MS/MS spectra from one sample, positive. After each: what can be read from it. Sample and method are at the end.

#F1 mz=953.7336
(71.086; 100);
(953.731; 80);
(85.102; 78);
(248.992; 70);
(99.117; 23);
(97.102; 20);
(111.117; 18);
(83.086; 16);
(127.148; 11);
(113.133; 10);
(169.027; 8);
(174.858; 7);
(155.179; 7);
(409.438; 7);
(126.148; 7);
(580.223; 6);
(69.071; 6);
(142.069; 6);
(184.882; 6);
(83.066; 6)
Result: By mass alone: 127.148 C9H19+, 113.133 C8H17+, 111.117 C8H15+, 99.117 C7H15+, 97.102 C7H13+, 85.102 C6H13+, 83.086 C6H11+, 69.071 C5H9+. Observed at 1612 s.

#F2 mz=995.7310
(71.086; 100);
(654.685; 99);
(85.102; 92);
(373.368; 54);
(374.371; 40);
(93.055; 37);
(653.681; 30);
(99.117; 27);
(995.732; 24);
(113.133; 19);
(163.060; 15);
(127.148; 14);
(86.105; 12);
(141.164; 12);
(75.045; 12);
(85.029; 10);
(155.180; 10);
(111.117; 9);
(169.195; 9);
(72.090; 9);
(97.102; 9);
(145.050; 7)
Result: By mass alone: 127.148 C9H19+, 113.133 C8H17+, 111.117 C8H15+, 99.117 C7H15+, 97.102 C7H13+, 93.055 C3H9O3+, 85.102 C6H13+, 85.029 C4H5O2+, 75.045 C3H7O2+, 71.086 C5H11+. Observed at 1612 s.

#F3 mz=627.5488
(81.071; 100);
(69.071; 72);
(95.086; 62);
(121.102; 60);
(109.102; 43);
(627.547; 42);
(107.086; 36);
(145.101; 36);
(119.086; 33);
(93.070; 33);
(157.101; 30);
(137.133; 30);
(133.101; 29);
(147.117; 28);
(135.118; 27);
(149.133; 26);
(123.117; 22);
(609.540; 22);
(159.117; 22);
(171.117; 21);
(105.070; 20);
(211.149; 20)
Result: Mass differences fit H2O to 609.540. By mass alone: 159.117 C12H15+, 149.133 C11H17+, 137.133 C10H17+, 135.118 C10H15+, 133.101 C10H13+, 123.117 C9H15+, 121.102 C9H13+, 119.086 C9H11+, 109.102 C8H13+, 107.086 C8H11+, 105.070 C8H9+, 95.086 C7H11+, 93.070 C7H9+, 81.071 C6H9+. Observed at 1614 s.

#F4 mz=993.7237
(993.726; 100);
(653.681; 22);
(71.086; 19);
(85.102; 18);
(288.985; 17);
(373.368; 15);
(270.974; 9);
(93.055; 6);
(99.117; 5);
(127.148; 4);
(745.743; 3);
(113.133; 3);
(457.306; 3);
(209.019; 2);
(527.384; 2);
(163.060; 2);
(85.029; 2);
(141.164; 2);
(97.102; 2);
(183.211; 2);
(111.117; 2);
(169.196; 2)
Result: By mass alone: 169.196 C12H25+, 127.148 C9H19+, 113.133 C8H17+, 111.117 C8H15+, 99.117 C7H15+, 97.102 C7H13+, 93.055 C3H9O3+, 85.102 C6H13+, 85.029 C4H5O2+. Observed at 1615 s.

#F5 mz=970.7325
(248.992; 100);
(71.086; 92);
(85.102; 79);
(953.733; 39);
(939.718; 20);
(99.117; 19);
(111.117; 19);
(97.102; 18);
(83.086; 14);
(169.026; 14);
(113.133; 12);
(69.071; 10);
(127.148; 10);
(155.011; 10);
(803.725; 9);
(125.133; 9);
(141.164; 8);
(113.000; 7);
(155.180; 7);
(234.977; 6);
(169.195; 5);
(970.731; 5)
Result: By mass alone: 169.195 C12H25+, 127.148 C9H19+, 125.133 C9H17+, 113.133 C8H17+, 111.117 C8H15+, 99.117 C7H15+, 97.102 C7H13+, 85.102 C6H13+, 83.086 C6H11+, 71.086 C5H11+, 69.071 C5H9+. Observed at 1616 s.

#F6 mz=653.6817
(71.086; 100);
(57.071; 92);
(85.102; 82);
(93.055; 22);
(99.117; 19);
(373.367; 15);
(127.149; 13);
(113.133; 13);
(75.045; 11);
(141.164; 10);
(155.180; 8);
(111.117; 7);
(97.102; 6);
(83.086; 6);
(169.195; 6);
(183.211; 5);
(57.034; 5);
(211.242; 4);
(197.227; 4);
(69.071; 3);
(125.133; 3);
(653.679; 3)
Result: [M+H]+ of C43H88O3; a weak lead is Archaeol, CC(C)CCCC(C)CCCC(C)CCCC(C)CCOCC(CO)OCCC(C)CCCC(C)CCCC(C)CCCC(C)C or something close to it. Class: Prenol lipids. Observed at 1616 s.
Assigned peaks: 653.679 = C43H89O3+ precursor; 211.242 = C15H31+; 197.227 = C14H29+; 183.211 = C13H27+; 169.195 = C12H25+; 155.180 = C11H23+; 141.164 = C10H21+; 127.149 = C9H19+; 113.133 = C8H17+; 111.117 = C8H15+; 99.117 = C7H15+; 97.102 = C7H13+; 93.055 = C3H9O3+; 85.102 = C6H13+; 83.086 = C6H11+; 75.045 = C3H7O2+; 71.086 = C5H11+; 57.071 = C4H9+; 57.034 = C3H5O+
Chance of each structure for C43H88O3 [M+H]+: Archaeol, CC(C)CCCC(C)CCCC(C)CCCC(C)CCOCC(CO)OCCC(C)CCCC(C)CCCC(C)CCCC(C)C (33%); 1,3-bis(3,7,11,15-tetramethylhexadecoxy)propan-2-ol, CC(C)CCCC(C)CCCC(C)CCCC(C)CCOCC(O)COCCC(C)CCCC(C)CCCC(C)CCCC(C)C (7%); none of these (60%)

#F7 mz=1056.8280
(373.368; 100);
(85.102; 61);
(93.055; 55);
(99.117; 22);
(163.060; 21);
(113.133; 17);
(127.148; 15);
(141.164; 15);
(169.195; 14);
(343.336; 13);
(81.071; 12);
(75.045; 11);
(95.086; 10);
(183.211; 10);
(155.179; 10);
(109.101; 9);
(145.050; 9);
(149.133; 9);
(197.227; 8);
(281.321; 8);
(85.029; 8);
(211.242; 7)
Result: By mass alone: 169.195 C12H25+, 149.133 C11H17+, 145.050 C6H9O4+, 127.148 C9H19+, 113.133 C8H17+, 109.101 C8H13+, 99.117 C7H15+, 95.086 C7H11+, 93.055 C3H9O3+, 85.102 C6H13+, 85.029 C4H5O2+, 81.071 C6H9+, 75.045 C3H7O2+. Observed at 1621 s.

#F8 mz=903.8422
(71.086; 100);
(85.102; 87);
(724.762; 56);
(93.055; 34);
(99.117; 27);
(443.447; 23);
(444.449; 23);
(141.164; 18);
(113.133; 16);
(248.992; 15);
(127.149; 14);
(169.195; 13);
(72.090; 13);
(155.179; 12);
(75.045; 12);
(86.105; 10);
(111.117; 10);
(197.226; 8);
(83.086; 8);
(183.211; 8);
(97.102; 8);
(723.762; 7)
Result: By mass alone: 127.149 C9H19+, 113.133 C8H17+, 111.117 C8H15+, 99.117 C7H15+, 97.102 C7H13+, 93.055 C3H9O3+, 85.102 C6H13+, 83.086 C6H11+, 75.045 C3H7O2+, 71.086 C5H11+. Observed at 1623 s.

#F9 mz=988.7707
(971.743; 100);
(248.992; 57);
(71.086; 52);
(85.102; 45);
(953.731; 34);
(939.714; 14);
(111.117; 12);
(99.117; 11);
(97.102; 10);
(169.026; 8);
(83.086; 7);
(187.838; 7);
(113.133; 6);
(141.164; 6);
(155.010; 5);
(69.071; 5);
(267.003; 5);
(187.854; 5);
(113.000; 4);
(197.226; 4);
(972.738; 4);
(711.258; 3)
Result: By mass alone: 113.133 C8H17+, 111.117 C8H15+, 99.117 C7H15+, 97.102 C7H13+, 85.102 C6H13+, 83.086 C6H11+, 71.086 C5H11+. Observed at 1623 s.

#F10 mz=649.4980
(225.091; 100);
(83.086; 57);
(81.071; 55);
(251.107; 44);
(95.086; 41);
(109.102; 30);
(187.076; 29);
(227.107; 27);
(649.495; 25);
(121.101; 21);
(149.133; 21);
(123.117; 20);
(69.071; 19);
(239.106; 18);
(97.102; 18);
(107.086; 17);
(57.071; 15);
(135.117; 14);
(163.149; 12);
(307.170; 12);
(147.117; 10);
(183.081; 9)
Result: [M+H]+ of C46H64O2; a weak lead is menaquinone-7, CC(C)=CCCC(C)=CCCC(C)=CCCC(C)=CCCC(C)=CCCC(C)=CCCC(C)=CCC1=C(C)C(=O)c2ccccc2C1=O or something close to it. Class: Prenol lipids. Observed at 1626 s.
Assigned peaks: 649.495 = C46H65O2+ precursor; 307.170 = C21H23O2+; 227.107 = C15H15O2+; 225.091 = C15H13O2+; 187.076 = C12H11O2+; 183.081 = C13H11O+; 163.149 = C12H19+; 149.133 = C11H17+; 147.117 = C11H15+; 135.117 = C10H15+; 123.117 = C9H15+; 121.101 = C9H13+; 109.102 = C8H13+; 107.086 = C8H11+; 97.102 = C7H13+; 95.086 = C7H11+; 83.086 = C6H11+; 81.071 = C6H9+; 69.071 = C5H9+; 57.071 = C4H9+
Chance of each structure for C46H64O2 [M+H]+: menaquinone-7, CC(C)=CCCC(C)=CCCC(C)=CCCC(C)=CCCC(C)=CCCC(C)=CCCC(C)=CCC1=C(C)C(=O)c2ccccc2C1=O (22%); CC=C(CCC=C(C)CCC=C(C)CCC=C(C)CCC=C(C)CCC=C(C)CCC=C(C)C)CC1=C(C)C(=O)c2ccccc2C1=O (5%); CC(C)=CCCC(C)=CCCC(C)=CCCC(C)=CC(CC=C(C)CCC=C(C)CCC=C(C)C)C1=C(C)C(=O)c2ccccc2C1=O (5%); none of these (68%)

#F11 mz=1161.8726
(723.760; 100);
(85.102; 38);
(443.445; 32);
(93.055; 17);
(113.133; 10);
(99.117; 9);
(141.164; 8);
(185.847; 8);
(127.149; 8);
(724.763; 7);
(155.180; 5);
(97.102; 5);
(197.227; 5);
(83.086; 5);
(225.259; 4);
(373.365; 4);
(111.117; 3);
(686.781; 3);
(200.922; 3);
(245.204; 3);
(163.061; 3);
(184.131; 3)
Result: By mass alone: 141.164 C10H21+, 127.149 C9H19+, 113.133 C8H17+, 99.117 C7H15+, 93.055 C3H9O3+, 85.102 C6H13+. Observed at 1626 s.

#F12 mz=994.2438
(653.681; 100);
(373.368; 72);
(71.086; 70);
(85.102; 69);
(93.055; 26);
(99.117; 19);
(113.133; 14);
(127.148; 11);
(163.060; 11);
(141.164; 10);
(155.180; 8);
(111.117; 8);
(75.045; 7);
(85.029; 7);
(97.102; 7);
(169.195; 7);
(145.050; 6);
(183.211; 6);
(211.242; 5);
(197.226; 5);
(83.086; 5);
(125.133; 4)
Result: By mass alone: 127.148 C9H19+, 113.133 C8H17+, 111.117 C8H15+, 99.117 C7H15+, 97.102 C7H13+, 93.055 C3H9O3+, 85.102 C6H13+, 85.029 C4H5O2+, 83.086 C6H11+, 75.045 C3H7O2+, 71.086 C5H11+. Observed at 1631 s.

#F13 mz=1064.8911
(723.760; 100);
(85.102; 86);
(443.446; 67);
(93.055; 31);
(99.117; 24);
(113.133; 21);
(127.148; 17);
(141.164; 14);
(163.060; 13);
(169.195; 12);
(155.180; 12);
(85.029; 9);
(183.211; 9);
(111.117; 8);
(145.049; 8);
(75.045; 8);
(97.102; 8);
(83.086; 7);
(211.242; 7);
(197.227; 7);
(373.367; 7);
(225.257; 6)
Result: By mass alone: 127.148 C9H19+, 113.133 C8H17+, 111.117 C8H15+, 99.117 C7H15+, 97.102 C7H13+, 93.055 C3H9O3+, 85.102 C6H13+, 85.029 C4H5O2+, 83.086 C6H11+, 75.045 C3H7O2+. Observed at 1634 s.

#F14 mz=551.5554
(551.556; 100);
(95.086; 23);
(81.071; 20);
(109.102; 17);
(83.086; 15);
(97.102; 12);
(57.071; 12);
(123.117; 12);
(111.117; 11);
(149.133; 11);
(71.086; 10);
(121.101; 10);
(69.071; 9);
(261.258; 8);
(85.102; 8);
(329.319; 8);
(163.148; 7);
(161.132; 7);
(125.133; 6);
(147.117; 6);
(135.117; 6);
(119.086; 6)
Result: Tentative formulas, best first: C40H71+ (score 0.84, explains 82%). Under C40H71+: main product ions: 163.148 C12H19+, 161.132 C12H17+, 149.133 C11H17+, 147.117 C11H15+, 135.117 C10H15+, 125.133 C9H17+, 123.117 C9H15+, 121.101 C9H13+, 119.086 C9H11+, 111.117 C8H15+, 109.102 C8H13+, 97.102 C7H13+, 95.086 C7H11+, 85.102 C6H13+, 83.086 C6H11+, 81.071 C6H9+, 71.086 C5H11+, 69.071 C5H9+, 57.071 C4H9+. Observed at 1634 s.

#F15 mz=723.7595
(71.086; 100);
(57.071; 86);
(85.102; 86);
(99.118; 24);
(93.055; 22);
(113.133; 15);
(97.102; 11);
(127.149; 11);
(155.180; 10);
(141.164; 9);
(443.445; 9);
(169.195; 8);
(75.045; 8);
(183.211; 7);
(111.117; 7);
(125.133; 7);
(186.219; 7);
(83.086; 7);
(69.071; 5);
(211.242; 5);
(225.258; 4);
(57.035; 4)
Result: Ion C48H99O3+, likely [M+H]+ of C48H98O3; structure open. Observed at 1634 s.
Assigned peaks: 225.258 = C16H33+; 183.211 = C13H27+; 169.195 = C12H25+; 155.180 = C11H23+; 141.164 = C10H21+; 127.149 = C9H19+; 125.133 = C9H17+; 113.133 = C8H17+; 111.117 = C8H15+; 99.118 = C7H15+; 97.102 = C7H13+; 93.055 = C3H9O3+; 85.102 = C6H13+; 83.086 = C6H11+; 75.045 = C3H7O2+; 71.086 = C5H11+; 69.071 = C5H9+; 57.071 = C4H9+; 57.035 = C3H5O+
Chance of each structure for C48H98O3 [M+H]+: CC(C)CCCC(C)CCCC(C)CCCC(C)CCCC(C)CCOC(CO)COCCC(C)CCCC(C)CCCC(C)CCCC(C)C (8%); CC(C)CCCC(C)CCCC(C)CCCC(C)CCCC(C)CCOCC(CO)OCCC(C)CCCC(C)CCCC(C)CCCC(C)C (in silico) (3%); none of these (89%)

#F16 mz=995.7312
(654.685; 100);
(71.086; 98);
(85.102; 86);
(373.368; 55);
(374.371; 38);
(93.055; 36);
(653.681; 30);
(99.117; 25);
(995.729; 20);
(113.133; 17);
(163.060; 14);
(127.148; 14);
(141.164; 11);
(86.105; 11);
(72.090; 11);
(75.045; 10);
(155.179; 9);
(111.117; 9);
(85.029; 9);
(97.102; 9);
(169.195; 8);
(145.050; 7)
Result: By mass alone: 127.148 C9H19+, 113.133 C8H17+, 111.117 C8H15+, 99.117 C7H15+, 97.102 C7H13+, 93.055 C3H9O3+, 85.102 C6H13+, 85.029 C4H5O2+, 75.045 C3H7O2+, 71.086 C5H11+. Observed at 1636 s.

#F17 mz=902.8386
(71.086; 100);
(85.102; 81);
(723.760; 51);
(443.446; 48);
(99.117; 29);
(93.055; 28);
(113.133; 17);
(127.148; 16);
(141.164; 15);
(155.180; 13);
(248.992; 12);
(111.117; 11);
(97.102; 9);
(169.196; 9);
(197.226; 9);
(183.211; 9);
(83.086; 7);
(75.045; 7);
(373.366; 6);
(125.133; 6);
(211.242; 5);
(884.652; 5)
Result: Ion formula probably C54H112NO8+. Observed at 1636 s.
Assigned peaks: 211.242 = C15H31+; 197.226 = C14H29+; 183.211 = C13H27+; 169.196 = C12H25+; 155.180 = C11H23+; 141.164 = C10H21+; 127.148 = C9H19+; 125.133 = C9H17+; 113.133 = C8H17+; 111.117 = C8H15+; 99.117 = C7H15+; 97.102 = C7H13+; 93.055 = C3H9O3+; 85.102 = C6H13+; 83.086 = C6H11+; 75.045 = C3H7O2+; 71.086 = C5H11+
Chance of each structure for C54H108O8 [M+NH4]+: CC(C)CCCC(C)CCCC(C)CCCC(C)CCCC(C)CCOCC(COC1OC(CO)C(O)C(O)C1O)OCCC(C)CCCC(C)CCCC(C)CCCC(C)C (in silico) (7%); CC(C)CCCC(C)CCCC(C)CCCC(C)CCCC(C)CCOC(COCCC(C)CCCC(C)CCCC(C)CCCC(C)C)COC1OC(CO)C(O)C(O)C1O (in silico) (5%); none of these (88%)

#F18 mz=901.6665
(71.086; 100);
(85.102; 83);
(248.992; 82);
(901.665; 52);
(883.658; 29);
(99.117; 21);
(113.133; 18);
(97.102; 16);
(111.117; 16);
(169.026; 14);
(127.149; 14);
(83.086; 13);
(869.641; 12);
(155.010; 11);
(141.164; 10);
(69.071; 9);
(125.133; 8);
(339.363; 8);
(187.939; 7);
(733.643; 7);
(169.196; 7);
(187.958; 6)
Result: [M+H]+ of C47H98O11P2; a weak lead is PGP-Me, COP(=O)(O)OCC(O)COP(=O)(O)OCC(COCCC(C)CCCC(C)CCCC(C)CCCC(C)C)OCCC(C)CCCC(C)CCCC(C)CCCC(C)C or something close to it. Observed at 1639 s.
Assigned peaks: 901.665 = C47H99O11P2+ precursor; 883.658 = C47H97O10P2+ (loss of H2O); 869.641 = C46H95O10P2+ (loss of CH4O); 733.643 = C43H91O4P2+; 339.363 = C23H47O+; 169.196 = C12H25+; 169.026 = C4H10O5P+; 141.164 = C10H21+; 127.149 = C9H19+; 125.133 = C9H17+; 113.133 = C8H17+; 111.117 = C8H15+; 99.117 = C7H15+; 97.102 = C7H13+; 85.102 = C6H13+; 83.086 = C6H11+; 71.086 = C5H11+; 69.071 = C5H9+
Chance of each structure for C47H98O11P2 [M+H]+: PGP-Me, COP(=O)(O)OCC(O)COP(=O)(O)OCC(COCCC(C)CCCC(C)CCCC(C)CCCC(C)C)OCCC(C)CCCC(C)CCCC(C)CCCC(C)C (54%); none of these (46%)

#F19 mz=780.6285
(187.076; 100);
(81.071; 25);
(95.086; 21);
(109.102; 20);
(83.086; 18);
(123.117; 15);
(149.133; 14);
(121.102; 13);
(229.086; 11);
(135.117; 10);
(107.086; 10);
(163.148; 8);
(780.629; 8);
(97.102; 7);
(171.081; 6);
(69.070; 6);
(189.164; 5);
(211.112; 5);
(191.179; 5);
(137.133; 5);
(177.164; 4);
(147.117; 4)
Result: By mass alone: 163.148 C12H19+, 149.133 C11H17+, 135.117 C10H15+, 123.117 C9H15+, 121.102 C9H13+, 109.102 C8H13+, 107.086 C8H11+, 97.102 C7H13+, 95.086 C7H11+, 83.086 C6H11+, 81.071 C6H9+, 69.070 C5H9+. Observed at 1640 s.

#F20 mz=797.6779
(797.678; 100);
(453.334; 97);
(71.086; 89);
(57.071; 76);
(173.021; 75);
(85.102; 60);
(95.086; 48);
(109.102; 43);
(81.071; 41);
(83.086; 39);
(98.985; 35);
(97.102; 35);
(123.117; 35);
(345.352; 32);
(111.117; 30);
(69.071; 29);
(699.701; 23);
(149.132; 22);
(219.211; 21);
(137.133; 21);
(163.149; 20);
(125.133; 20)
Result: By mass alone: 163.149 C12H19+, 125.133 C9H17+, 123.117 C9H15+, 111.117 C8H15+, 109.102 C8H13+, 97.102 C7H13+, 95.086 C7H11+, 85.102 C6H13+, 83.086 C6H11+, 81.071 C6H9+, 71.086 C5H11+, 69.071 C5H9+. Observed at 1641 s.

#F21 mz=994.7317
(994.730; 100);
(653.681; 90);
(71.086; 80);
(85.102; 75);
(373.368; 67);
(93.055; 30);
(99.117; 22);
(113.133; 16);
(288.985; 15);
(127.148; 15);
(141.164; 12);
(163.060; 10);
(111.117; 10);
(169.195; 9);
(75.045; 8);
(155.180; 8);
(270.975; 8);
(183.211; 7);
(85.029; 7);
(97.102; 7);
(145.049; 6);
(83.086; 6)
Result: By mass alone: 169.195 C12H25+, 155.180 C11H23+, 127.148 C9H19+, 113.133 C8H17+, 111.117 C8H15+, 99.117 C7H15+, 97.102 C7H13+, 93.055 C3H9O3+, 85.102 C6H13+, 85.029 C4H5O2+, 83.086 C6H11+, 75.045 C3H7O2+, 71.086 C5H11+. Observed at 1641 s.

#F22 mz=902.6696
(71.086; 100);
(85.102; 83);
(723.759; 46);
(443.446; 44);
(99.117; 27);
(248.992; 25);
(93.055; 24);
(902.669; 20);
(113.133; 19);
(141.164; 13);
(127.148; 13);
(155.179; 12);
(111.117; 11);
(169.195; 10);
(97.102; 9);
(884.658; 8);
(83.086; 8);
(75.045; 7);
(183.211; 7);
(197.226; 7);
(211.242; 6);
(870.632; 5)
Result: Ion C47H99O11P2+, likely [M+H]+ of C47H98O11P2; structure open. What was isolated is the M+1 isotope of that ion. Observed at 1641 s.

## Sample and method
Organism: Halapricum desulfurican
Acquired on: Q Exactive
Strain: HSR12-1
Material: archaeal cells, intact polar lipids
Project: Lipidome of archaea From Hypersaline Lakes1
Keywords: hypersaline lakes, lipids, archaea, sulfur-respiring haloarchaea
